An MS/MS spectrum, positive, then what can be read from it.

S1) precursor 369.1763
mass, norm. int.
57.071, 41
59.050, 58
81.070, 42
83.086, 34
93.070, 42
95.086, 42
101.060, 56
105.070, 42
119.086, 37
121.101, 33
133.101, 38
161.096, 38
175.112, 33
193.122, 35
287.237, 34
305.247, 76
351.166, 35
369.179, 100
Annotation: Losses from the precursor: H2O to 351.166. By mass alone: 133.101 C10H13+, 121.101 C9H13+, 119.086 C9H11+, 105.070 C8H9+, 101.060 C5H9O2+, 95.086 C7H11+, 93.070 C7H9+, 83.086 C6H11+, 81.070 C6H9+, 57.071 C4H9+. Retention time: 2031 s.

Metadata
Organism: Bathymodiolus gladius
Acquired on: Q Exactive
Study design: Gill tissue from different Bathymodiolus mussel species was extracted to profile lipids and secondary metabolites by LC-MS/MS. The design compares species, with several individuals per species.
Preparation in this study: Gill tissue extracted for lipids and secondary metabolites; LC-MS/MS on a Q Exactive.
Sample: material: gill tissue
Title: Bathymodiolus comp
